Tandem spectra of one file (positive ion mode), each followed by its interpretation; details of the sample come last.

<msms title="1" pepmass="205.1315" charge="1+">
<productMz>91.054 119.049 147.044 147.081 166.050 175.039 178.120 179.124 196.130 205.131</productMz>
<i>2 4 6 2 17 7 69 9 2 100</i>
<label>"" "" "" "" "" "" "C9H17NNaO+ (loss of HCN)" "" "" "precursor"</label>
</msms>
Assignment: Ion formula probably C10H18N2NaO+. Retention 2.9 min.

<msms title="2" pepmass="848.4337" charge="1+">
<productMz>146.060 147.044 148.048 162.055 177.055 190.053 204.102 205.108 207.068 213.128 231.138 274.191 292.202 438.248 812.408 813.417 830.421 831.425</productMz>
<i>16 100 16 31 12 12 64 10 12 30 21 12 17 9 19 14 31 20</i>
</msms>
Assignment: Neutral losses: H2O to 830.421. Retention 2.8 min.

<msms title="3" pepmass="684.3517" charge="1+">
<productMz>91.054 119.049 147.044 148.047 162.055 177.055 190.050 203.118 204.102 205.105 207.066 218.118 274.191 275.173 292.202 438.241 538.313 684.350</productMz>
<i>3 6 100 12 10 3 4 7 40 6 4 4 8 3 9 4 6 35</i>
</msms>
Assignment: Ranked ion formulas (unconfirmed): C33H54N3O10S+, score 0.08. Retention 2.9 min.

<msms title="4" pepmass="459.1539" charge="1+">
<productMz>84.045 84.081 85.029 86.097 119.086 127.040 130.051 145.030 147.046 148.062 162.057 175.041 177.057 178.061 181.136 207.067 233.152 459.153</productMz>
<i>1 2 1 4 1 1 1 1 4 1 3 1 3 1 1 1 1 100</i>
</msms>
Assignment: Low-mass fragments fit 119.086 C9H11+, 86.097 C5H12N+, 85.029 C4H5O2+, 84.081 C5H10N+, 84.045 C4H6NO+. Commonly read as 86.097 (leucine or isoleucine immonium), 84.081 (lysine or pipecolate immonium), 84.045 (glutamate or glutamine fragment), though other structures fit. Retention 2.9 min.

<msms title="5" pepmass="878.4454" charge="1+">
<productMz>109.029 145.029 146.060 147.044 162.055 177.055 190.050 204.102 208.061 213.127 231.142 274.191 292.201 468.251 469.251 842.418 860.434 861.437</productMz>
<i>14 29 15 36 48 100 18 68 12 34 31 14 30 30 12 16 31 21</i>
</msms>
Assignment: Neutral losses: H2O to 860.434. Low-mass fragments fit 109.029 C6H5O2+. Retention 2.8 min.

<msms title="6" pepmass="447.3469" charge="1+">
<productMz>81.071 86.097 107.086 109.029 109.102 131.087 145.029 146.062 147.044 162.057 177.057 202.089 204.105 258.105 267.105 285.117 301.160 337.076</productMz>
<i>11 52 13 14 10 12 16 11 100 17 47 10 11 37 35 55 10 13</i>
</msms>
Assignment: Low-mass fragments fit 109.029 C6H5O2+, 107.086 C8H11+, 86.097 C5H12N+, 81.071 C6H9+. Commonly read as 86.097 (leucine or isoleucine immonium), though other structures fit. Retention 2.9 min.

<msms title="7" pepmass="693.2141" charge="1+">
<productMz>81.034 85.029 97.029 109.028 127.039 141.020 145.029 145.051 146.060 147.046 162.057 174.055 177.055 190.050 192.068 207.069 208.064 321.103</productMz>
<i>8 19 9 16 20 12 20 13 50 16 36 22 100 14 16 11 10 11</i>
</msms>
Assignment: Low-mass fragments fit 97.029 C5H5O2+, 85.029 C4H5O2+, 81.034 C5H5O+. Retention 2.8 min.

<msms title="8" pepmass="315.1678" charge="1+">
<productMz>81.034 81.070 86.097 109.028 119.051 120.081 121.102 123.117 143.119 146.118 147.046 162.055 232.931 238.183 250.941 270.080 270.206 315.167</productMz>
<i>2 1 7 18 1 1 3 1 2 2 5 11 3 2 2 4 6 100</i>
<label>"C5H5O+" "C6H9+" "C5H12N+" "C6H5O2+" "" "C8H10N+" "C9H13+" "C9H15+" "C7H15N2O+" "C7H16NO2+" "" "C9H8NO2+" "" "" "" "" "" "precursor"</label>
</msms>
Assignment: Likely formula C16H24N2O3 ([M+Na]+, ion C16H24N2NaO3+). Class: Carboxylic acids and derivatives. This ion alone may not settle the call. Retention 2.8 min.

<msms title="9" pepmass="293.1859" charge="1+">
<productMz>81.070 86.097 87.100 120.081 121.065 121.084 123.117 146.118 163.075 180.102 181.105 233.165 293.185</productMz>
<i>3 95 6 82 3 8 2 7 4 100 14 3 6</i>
<label>"" "C5H12N+" "" "C8H10N+" "" "" "" "C7H16NO2+" "C10H11O2+" "C10H14NO2+" "" "" "precursor"</label>
</msms>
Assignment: [M+H]+ of C16H24N2O3; a weak lead is COC(=O)C(Cc1ccccc1)NC(=O)C(N)CC(C)C or something close to it. Retention 2.8 min.
Structure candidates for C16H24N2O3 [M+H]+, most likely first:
COC(=O)C(Cc1ccccc1)NC(=O)C(N)CC(C)C, p=0.70
not listed, p=0.30

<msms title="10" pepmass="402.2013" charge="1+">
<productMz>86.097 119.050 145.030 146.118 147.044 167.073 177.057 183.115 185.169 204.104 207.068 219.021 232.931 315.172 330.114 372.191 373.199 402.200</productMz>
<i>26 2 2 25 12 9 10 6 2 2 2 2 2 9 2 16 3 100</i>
<label>"C5H12N+" "C8H7O+" "" "C7H16NO2+" "C9H7O2+" "C12H9N+•" "C13H7N+•" "" "" "" "" "" "" "C18H23N2O3+ (loss of CH6NNaO2)" "" "C18H27N3NaO4+ (loss of CH2O)" "C18H28N3NaO4+•" "precursor"</label>
</msms>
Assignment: Likely formula C19H29N3O5 ([M+Na]+, ion C19H29N3NaO5+). This ion alone may not settle the call. Retention 2.9 min.

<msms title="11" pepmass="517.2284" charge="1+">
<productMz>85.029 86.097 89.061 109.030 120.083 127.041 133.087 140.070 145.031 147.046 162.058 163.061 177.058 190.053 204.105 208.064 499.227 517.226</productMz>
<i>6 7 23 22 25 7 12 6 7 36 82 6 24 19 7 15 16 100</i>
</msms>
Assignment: Low-mass fragments fit 86.097 C5H12N+, 85.029 C4H5O2+. Retention 2.9 min.

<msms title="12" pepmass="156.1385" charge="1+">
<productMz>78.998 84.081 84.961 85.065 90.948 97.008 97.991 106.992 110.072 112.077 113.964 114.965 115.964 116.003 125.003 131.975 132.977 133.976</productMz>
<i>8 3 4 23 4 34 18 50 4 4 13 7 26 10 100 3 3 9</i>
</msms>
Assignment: Ion formula C9H18NO+; adduct and structure open. May be an in-source fragment. Much of the strong signal is not assigned to this ion. Retention 2.9 min.

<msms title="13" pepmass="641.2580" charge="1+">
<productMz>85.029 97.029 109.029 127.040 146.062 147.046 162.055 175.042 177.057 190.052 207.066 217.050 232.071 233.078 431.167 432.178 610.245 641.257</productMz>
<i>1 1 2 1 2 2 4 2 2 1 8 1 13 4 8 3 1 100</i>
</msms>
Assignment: Low-mass fragments fit 109.029 C6H5O2+, 97.029 C5H5O2+, 85.029 C4H5O2+. Retention 2.9 min.

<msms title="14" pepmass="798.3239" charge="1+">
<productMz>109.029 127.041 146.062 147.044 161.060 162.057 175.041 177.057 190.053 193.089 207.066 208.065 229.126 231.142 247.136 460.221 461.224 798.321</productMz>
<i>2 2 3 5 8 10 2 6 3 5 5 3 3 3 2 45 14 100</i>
<label>"" "" "" "C9H7O2+" "C10H9O2+" "" "" "C13H7N+•" "" "C14H11N+•" "C11H11O4+" "" "" "" "" "" "" "precursor"</label>
</msms>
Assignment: Likely formula C41H49N3O12 ([M+Na]+, ion C41H49N3NaO12+). This ion alone may not settle the call. Retention 2.7 min.

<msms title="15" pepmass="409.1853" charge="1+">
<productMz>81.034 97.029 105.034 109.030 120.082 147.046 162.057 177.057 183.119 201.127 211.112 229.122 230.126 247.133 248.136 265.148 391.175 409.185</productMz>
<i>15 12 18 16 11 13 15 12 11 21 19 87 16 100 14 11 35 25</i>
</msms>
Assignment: Neutral losses: H2O to 391.175, C6H10O5 to 247.133, C6H12O6 to 229.122. Low-mass fragments fit 97.029 C5H5O2+, 81.034 C5H5O+. Retention 2.8 min.

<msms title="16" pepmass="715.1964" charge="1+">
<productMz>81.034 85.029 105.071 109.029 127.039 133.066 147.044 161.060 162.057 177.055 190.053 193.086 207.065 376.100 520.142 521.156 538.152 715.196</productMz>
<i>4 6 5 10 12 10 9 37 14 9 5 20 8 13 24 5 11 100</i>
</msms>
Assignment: Low-mass fragments fit 105.071 C8H9+, 85.029 C4H5O2+, 81.034 C5H5O+. Retention 2.7 min.

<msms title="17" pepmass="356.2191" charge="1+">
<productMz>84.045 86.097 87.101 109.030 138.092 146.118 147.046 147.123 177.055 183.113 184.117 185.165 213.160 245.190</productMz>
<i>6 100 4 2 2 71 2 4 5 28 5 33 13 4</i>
<label>"C4H6NO+" "C5H12N+" "" "" "" "C7H16NO2+" "" "" "C10H9O3+" "C9H15N2O2+" "" "C10H21N2O+" "C11H21N2O2+" ""</label>
</msms>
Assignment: Ion formula probably C17H30N3O5+. Retention 2.9 min.
Structure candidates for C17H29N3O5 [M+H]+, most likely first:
CCC(C)C(NC(=O)C(NC(=O)C1CCC(=O)N1)C(C)C)C(=O)OC (in silico), p=0.06
COC(=O)C(CC(C)C)NC(=O)C(NC(=O)C1CCC(=O)N1)C(C)C (in silico), p=0.04
not listed, p=0.90

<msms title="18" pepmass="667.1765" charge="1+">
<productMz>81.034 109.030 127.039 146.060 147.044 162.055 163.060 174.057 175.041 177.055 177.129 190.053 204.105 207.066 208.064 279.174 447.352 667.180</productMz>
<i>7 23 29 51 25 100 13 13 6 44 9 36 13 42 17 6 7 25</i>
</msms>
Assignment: Low-mass fragments fit 127.039 C6H7O3+, 81.034 C5H5O+. Retention 2.9 min.

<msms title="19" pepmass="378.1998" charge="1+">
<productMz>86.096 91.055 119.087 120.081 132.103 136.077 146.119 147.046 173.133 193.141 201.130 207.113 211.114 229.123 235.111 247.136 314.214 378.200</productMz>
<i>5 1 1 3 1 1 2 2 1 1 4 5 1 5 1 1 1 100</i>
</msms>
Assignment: Low-mass fragments fit 173.133 C13H17+, 120.081 C8H10N+, 91.055 C7H7+, 86.096 C5H12N+. Commonly read as 120.081 (phenylalanine immonium), 86.096 (leucine or isoleucine immonium), though other structures fit. Retention 2.9 min.

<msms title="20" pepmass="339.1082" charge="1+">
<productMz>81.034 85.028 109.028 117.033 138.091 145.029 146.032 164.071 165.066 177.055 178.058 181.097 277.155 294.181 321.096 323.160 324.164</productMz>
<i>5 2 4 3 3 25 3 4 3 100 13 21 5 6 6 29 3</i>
<label>"C5H5O+" "" "" "" "" "C9H5O2+" "" "" "" "C10H9O3+" "" "" "" "" "C16H17O7+ (loss of H2O)" "" ""</label>
</msms>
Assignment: Likely formula C16H18O8 ([M+H]+, ion C16H19O8+). Retention 2.8 min.

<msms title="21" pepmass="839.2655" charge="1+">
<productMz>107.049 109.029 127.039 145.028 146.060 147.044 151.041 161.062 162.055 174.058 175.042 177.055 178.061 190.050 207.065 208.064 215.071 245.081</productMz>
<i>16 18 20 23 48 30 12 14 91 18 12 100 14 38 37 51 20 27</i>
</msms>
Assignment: Low-mass fragments fit 109.029 C6H5O2+. Retention 2.9 min.

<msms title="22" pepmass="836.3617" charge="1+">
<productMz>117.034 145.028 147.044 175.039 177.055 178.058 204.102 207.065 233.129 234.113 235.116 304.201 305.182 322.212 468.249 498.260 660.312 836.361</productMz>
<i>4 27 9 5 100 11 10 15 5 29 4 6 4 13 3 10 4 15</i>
<label>"" "C9H5O2+" "C9H7O2+" "C10H7O3+" "C10H9O3+" "" "C12H14NO2+" "C11H11O4+" "C13H17N2O2+" "C13H16NO3+" "" "C17H26N3O2+" "" "C17H28N3O3+" "" "C27H36N3O6+" "" "precursor"</label>
</msms>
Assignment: Likely formula C43H53N3O14 ([M+H]+, ion C43H54N3O14+). Retention 2.7 min.

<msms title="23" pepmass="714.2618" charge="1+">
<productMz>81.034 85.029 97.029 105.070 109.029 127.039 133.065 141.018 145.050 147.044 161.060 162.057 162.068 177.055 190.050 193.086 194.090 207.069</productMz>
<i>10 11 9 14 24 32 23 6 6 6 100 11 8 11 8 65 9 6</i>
<label>"C5H5O+" "C4H5O2+" "C5H5O2+" "C8H9+" "C6H5O2+" "C6H7O3+" "C9H9O+" "C6H5O4+" "C6H9O4+" "C9H7O2+" "C10H9O2+" "" "" "C10H9O3+" "C10H8NO3+" "C11H13O3+" "" ""</label>
</msms>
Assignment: Likely formula C32H40O17 ([M+NH4]+, ion C32H44NO17+). This ion alone may not settle the call. Retention 2.8 min.

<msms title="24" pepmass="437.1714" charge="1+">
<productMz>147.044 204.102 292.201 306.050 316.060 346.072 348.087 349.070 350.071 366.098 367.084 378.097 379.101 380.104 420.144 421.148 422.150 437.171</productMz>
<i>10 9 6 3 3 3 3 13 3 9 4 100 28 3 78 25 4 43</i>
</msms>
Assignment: Neutral losses: NH3 to 420.144, C3H9N to 378.097. Retention 2.9 min.

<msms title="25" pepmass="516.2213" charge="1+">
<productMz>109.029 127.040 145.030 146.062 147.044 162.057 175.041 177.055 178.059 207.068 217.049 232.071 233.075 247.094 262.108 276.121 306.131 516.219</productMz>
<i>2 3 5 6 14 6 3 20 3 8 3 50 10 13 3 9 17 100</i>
<label>"C6H5O2+" "C6H7O3+" "" "" "C9H7O2+" "" "" "C10H9O3+" "" "C14H9NO+•" "C12H9O4+" "C11H13NaO4+•" "" "C12H16NaO4+" "C14H16NO4+" "C13H19NNaO4+" "C14H21NNaO5+" "precursor"</label>
</msms>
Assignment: Likely COc1cc(C(NCCO)C(CO)Oc2c(OC)cc(C=CCO)cc2OC)cc(OC)c1OC (C25H35NO9, [M+Na]+). Retention 2.8 min.
Structure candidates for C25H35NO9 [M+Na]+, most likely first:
COc1cc(C(NCCO)C(CO)Oc2c(OC)cc(C=CCO)cc2OC)cc(OC)c1OC, p=0.72
not listed, p=0.28

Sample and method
Sample origin: Zea mays
Instrument: Q-Exactive
Study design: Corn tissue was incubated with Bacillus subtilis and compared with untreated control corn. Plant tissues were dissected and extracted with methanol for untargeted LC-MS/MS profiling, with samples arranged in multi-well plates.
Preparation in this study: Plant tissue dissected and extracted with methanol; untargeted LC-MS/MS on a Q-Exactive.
Extract: methanol
Treatment: untreated control
Material: corn plant tissue
Study: Corn-Bacillus Interaction V
MassIVE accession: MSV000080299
